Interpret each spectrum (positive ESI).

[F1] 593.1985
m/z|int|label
107.0491|4|C7H7O+
166.1688|5|
175.0363|94|C8H8NaO3+
202.0611|5|
219.0640|4|
353.1009|5|C20H17O6+
385.1251|12|C19H22NaO7+
399.1411|11|C20H24NaO7+
433.8596|5|
593.1989|100|C30H34NaO11+ (precursor)
Result: C30H34NaO11+; most likely C30H34O11 as [M+Na]+. No structure assigned. (p = 0.84). RT = 3.3 min

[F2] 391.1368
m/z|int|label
107.0491|32|C7H7O+
137.0597|100|C8H9O2+
149.0598|10|C9H9O2+
161.0596|22|C10H9O2+
241.0855|6|C15H13O3+
253.0860|26|C16H13O3+
273.1120|12|C16H17O4+
285.1117|16|C17H17O4+
311.0914|14|C18H15O5+ (loss of C2H8O3)
341.1013|10|C19H17O6+ (loss of CH6O2)
Result: C20H23O8+; most likely C20H22O8 as [M+H]+. No structure assigned. (p = 0.74). RT = 3.1 min.
Ranked candidates for C20H22O8 [M+H]+: COc1cc(C2Oc3c(OC)cc(C(=O)C(O)CO)cc3C2CO)ccc1O (14%) | none of these (86%)

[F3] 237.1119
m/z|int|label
103.0543|9|C8H7+
131.0491|57|C9H7O+
149.0593|5|C9H9O2+ (loss of C4H8O2)
163.0753|100|C10H11O2+ (loss of C3H6O2)
177.0539|5|C10H9O3+ (loss of C3H8O)
191.0697|7|C11H11O3+ (loss of C2H6O)
205.0863|5|C12H13O3+ (loss of CH4O)
219.0647|5|
237.1116|37|C13H17O4+ (precursor)
Result: [M+H]+ of C13H16O4; best candidate, uncertain: ethyl 4-(4-hydroxy-3-methoxyphenyl)but-3-enoate, CCOC(=O)CC=Cc1ccc(O)c(OC)c1. (p = 0.59). RT = 2.5 min.
Ranked candidates for C13H16O4 [M+H]+: ethyl 4-(4-hydroxy-3-methoxyphenyl)but-3-enoate, CCOC(=O)CC=Cc1ccc(O)c(OC)c1 (59%) | none of these (41%)

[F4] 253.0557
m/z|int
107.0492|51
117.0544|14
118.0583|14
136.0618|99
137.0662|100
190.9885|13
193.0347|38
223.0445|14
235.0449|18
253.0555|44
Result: Mass differences fit H2O to 235.0449, CH2O to 223.0445, C2H4O2 to 193.0347. Low-mass fragments fit 117.0544 C5H9O3+. Formula: undetermined. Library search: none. RT = 0.4 min

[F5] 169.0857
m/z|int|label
81.0698|25|C6H9+ (loss of C3H4O3)
95.0854|33|C7H11+ (loss of C2H2O3)
109.0648|40|C7H9O+ (loss of C2H4O2)
111.0439|37|C6H7O2+ (loss of C3H6O)
123.0804|87|C8H11O+ (loss of CH2O2)
125.0596|51|C7H9O2+ (loss of C2H4O)
143.0706|26|C7H11O3+ (loss of C2H2)
151.0390|96|
151.0753|25|C9H11O2+ (loss of H2O)
169.0860|100|C9H13O3+ (precursor)
Result: C9H13O3+; most likely C9H12O3 as [M+H]+. No structure assigned. (p = 0.86). RT = 2.1 min

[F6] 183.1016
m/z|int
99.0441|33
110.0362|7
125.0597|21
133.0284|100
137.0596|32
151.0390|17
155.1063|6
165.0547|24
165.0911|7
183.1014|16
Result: C10H15O3+; most likely C10H14O3 as [M+H]+. No structure assigned. Some main peaks are unassigned, so the spectrum may be mixed. RT = 1.3 min

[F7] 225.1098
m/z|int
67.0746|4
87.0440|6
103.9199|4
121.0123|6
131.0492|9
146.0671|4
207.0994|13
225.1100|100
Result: Best ion formula, uncertain: C10H18NaO4+. RT = 1.1 min

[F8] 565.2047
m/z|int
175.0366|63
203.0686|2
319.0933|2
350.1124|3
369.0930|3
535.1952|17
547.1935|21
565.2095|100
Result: Mass differences fit H2O to 547.1935, CH2O to 535.1952. Formula: undetermined. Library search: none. RT = 3.2 min

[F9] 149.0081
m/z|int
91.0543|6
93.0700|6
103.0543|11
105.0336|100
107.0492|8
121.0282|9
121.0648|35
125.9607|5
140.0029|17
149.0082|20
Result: Formula: undetermined. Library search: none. RT = 0.4 min

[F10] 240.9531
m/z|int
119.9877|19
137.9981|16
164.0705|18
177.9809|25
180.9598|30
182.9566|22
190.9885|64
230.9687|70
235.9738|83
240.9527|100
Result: Likely inorganic or metal-containing ion. (p = 0.65). RT = 0.3 min

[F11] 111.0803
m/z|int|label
55.0184|4|C3H3O+ (loss of C4H8)
55.0547|16|C4H7+ (loss of C3H4O)
69.0338|3|C4H5O+ (loss of C3H6)
83.0494|3|C5H7O+ (loss of C2H4)
83.0856|7|C6H11+ (loss of CO)
88.0043|2|
91.0542|8|
93.0699|25|C7H9+ (loss of H2O)
95.0492|4|C6H7O+ (loss of CH4)
111.0805|100|C7H11O+ (precursor)
Result: C7H11O+; most likely C7H10O as [M+H]+. No structure assigned. (p = 0.86). RT = 2.4 min

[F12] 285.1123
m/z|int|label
161.0597|22|C10H9O2+
165.0699|18|C13H9+
193.0647|32|C14H9O+ (loss of C3H8O3)
210.0676|21|C14H10O2+•
221.0598|71|C15H9O2+ (loss of C2H8O2)
224.0833|13|C15H12O2+•
225.0910|74|C15H13O2+ (loss of C2H4O2)
253.0859|89|C16H13O3+ (loss of CH4O)
267.1016|54|C17H15O3+ (loss of H2O)
285.1117|100|C17H17O4+ (precursor)
Result: [M+H-H2O]+ of C17H18O5; best candidate, uncertain: guaiacyl chalcone, COc1cc(C=CC(O)c2ccc(O)c(OC)c2)ccc1O. (p = 0.64). RT = 3.2 min.
Ranked candidates for C17H18O5 [M+H-H2O]+: guaiacyl chalcone, COc1cc(C=CC(O)c2ccc(O)c(OC)c2)ccc1O (64%) | none of these (36%)

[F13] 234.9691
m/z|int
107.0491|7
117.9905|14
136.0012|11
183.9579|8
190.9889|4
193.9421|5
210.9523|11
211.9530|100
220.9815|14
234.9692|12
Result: Likely inorganic or metal-containing ion. (p = 0.80). RT = 0.4 min

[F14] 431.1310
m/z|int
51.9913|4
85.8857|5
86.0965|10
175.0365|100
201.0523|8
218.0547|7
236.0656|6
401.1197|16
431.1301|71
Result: Mass differences fit CH2O to 401.1197. Low-mass fragments fit 86.0965 C5H12N+. Formula: undetermined. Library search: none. RT = 2.3 min

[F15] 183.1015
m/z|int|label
105.0699|25|C8H9+ (loss of C2H6O3)
133.0285|3|
133.0647|32|C9H9O+ (loss of CH6O2)
137.0597|100|C8H9O2+ (loss of C2H6O)
151.0388|5|
165.0909|6|C10H13O2+ (loss of H2O)
Result: [M+H]+ of C10H14O3; best candidate, uncertain: Dihydroconiferyl alcohol, COc1cc(CCCO)ccc1O. (p = 0.69). RT = 2.4 min.
Ranked candidates for C10H14O3 [M+H]+: Dihydroconiferyl alcohol, COc1cc(CCCO)ccc1O (69%) | 5-(3-Hydroxypropyl)-2-methoxyphenol, COc1ccc(CCCO)cc1O (6%) | none of these (25%)

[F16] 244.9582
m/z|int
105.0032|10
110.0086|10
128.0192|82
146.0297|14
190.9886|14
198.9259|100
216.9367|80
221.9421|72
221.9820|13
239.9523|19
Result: Likely inorganic or metal-containing ion. (p = 0.80). RT = 0.4 min

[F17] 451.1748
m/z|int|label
107.0490|7|C7H7O+
137.0597|100|C8H9O2+
221.0598|3|
255.1015|8|C16H15O3+
267.1016|13|C17H15O3+
271.0964|5|C16H15O4+
277.0857|3|
285.1119|14|C17H17O4+
297.1125|4|C18H17O4+
Result: C26H27O7+; most likely C26H26O7 as [M+H]+. No structure assigned. (p = 0.85). RT = 2.6 min.
Ranked candidates for C26H26O7 [M+H]+: COc1cc(C2Oc3cc(OCCO)c4c(c3CC2O)CCc2cc(O)ccc2-4)ccc1O (30%) | none of these (70%)

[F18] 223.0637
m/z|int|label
55.0184|12|C3H3O+
77.0058|7|C2H5OS+
87.0442|81|C4H7O2+
105.0005|62|C3H5O2S+
119.0162|100|C4H7O2S+
137.0268|13|C4H9O3S+ (loss of C4H6O2)
191.0360|3|
Result: [M+H]+ of C8H14O5S; best candidate, uncertain: methyl 3-(3-methoxy-3-oxopropyl)sulfinylpropanoate, COC(=O)CCS(=O)CCC(=O)OC. (p = 0.53). RT = 1.0 min.
Ranked candidates for C8H14O5S [M+H]+: methyl 3-(3-methoxy-3-oxopropyl)sulfinylpropanoate, COC(=O)CCS(=O)CCC(=O)OC (53%) | none of these (47%)

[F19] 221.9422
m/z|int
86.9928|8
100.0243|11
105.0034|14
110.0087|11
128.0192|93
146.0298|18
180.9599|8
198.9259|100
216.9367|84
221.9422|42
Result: Likely metal adduct ion. (p = 0.58). RT = 0.4 min

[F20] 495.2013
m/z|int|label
107.0492|13|C7H7O+
137.0597|100|C8H9O2+
151.0756|36|C9H11O2+
161.0598|34|C10H9O2+
175.0754|33|C11H11O2+
285.1134|14|
297.1124|37|C18H17O4+
309.1132|13|
335.0921|35|C20H15O5+
341.1382|15|C20H21O5+
Result: Best ion formula, uncertain: C28H31O8+. (p = 0.78). RT = 3.1 min

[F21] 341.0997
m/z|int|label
137.0597|79|C8H9O2+
187.0754|26|C12H11O2+
189.0908|16|C12H13O2+
217.0860|16|C13H13O3+
263.1067|12|
279.1016|10|
291.1016|29|
311.1278|10|
323.1275|24|
341.1000|100|C17H18NaO6+ (precursor)
Result: C17H18NaO6+; most likely C17H18O6 as [M+Na]+. No structure assigned. This ion alone may not settle the call. (p = 0.86). RT = 2.9 min

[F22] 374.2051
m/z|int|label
86.0966|2|C5H12N+
107.9262|1|
116.0420|1|
116.1068|2|C6H14NO+
161.0684|9|C7H10N2NaO+
218.1149|12|C11H17NNaO2+
246.7656|1|
332.1941|4|C16H27N3NaO3+ (loss of C2H2O)
356.1942|23|C18H27N3NaO3+ (loss of H2O)
374.2049|100|C18H29N3NaO4+ (precursor)
Result: Best ion formula, uncertain: C18H29N3NaO4+. (p = 0.74). RT = 2.9 min

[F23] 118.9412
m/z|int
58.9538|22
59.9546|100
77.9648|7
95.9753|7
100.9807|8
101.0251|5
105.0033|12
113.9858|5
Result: Likely inorganic or metal-containing ion. (p = 0.65). RT = 0.3 min

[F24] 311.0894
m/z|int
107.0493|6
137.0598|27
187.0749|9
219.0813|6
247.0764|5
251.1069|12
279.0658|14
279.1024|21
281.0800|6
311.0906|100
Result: Mass differences fit CH2O to 281.0800. Low-mass fragments fit 137.0598 C8H9O2+, 107.0493 C7H7O+. Formula: undetermined. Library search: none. RT = 2.9 min

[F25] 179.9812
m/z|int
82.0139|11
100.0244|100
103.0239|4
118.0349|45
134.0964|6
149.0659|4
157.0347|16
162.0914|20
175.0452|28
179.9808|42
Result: Mass differences fit SO3 to 100.0244. Formula: undetermined. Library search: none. RT = 0.5 min

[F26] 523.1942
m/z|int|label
137.0599|25|C8H9O2+
147.0440|15|C9H7O2+
149.0597|16|C9H9O2+
161.0600|22|C10H9O2+
175.0365|42|
179.0701|39|C10H11O3+
203.0701|27|C12H11O3+
310.1191|8|C19H18O4+•
328.1293|11|
523.1937|100|C29H31O9+ (precursor)
Result: The ion is C29H31O9+. (p = 0.95). RT = 3.3 min

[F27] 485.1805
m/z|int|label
107.0493|9|C7H7O+
137.0592|6|C8H9O2+
149.0598|37|C9H9O2+
151.0390|69|C8H7O3+
177.0546|100|C10H9O3+
213.0913|11|C14H13O2+
241.0871|12|
273.1125|31|C16H17O4+
299.0918|8|C17H15O5+
301.1069|5|C17H17O5+
Result: Best ion formula, uncertain: C26H29O9+. (p = 0.75). RT = 3.1 min

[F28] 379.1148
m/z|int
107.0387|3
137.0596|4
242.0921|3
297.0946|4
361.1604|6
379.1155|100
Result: Best ion formula, uncertain: C20H20NaO6+. RT = 3.3 min

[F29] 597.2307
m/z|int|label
53.9355|4|
67.9579|4|
175.0364|99|C8H8NaO3+
204.0760|15|C10H13NaO3+•
219.0626|9|C10H12NaO4+
223.2320|5|
385.1252|21|C19H22NaO7+
399.1420|21|C20H24NaO7+
553.7196|4|
597.2300|100|C30H38NaO11+ (precursor)
Result: Tentatively COc1cc(C(O)C(CO)Oc2ccc(C(O)C(CO)Oc3ccc(CCCO)cc3OC)cc2OC)ccc1O or a related isomer (C30H38O11, [M+Na]+). Class: Dibenzylbutane lignans. (p = 0.51). RT = 3.2 min.
Ranked candidates for C30H38O11 [M+Na]+: COc1cc(C(O)C(CO)Oc2ccc(C(O)C(CO)Oc3ccc(CCCO)cc3OC)cc2OC)ccc1O (33%) | none of these (67%)

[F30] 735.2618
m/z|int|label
175.0365|100|C8H8NaO3+
189.0525|4|C9H10NaO3+
219.0632|9|C10H12NaO4+
385.1255|14|C19H22NaO7+
399.1406|10|C20H24NaO7+
735.2639|9|C37H44NaO14+ (precursor)
Result: Best ion formula, uncertain: C37H44NaO14+. (p = 0.66). RT = 3.0 min.
Ranked candidates for C37H44O14 [M+Na]+: COc1cc(C(O)C(CO)Oc2ccc(C(O)C(CO)Oc3ccc(C(O)C(CO)c4ccc(O)c(OC)c4)cc3OC)cc2OC)ccc1O (13%) | none of these (87%)

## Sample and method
Source given for the study: environmental samples
Acquired on: Q Exactive
Method: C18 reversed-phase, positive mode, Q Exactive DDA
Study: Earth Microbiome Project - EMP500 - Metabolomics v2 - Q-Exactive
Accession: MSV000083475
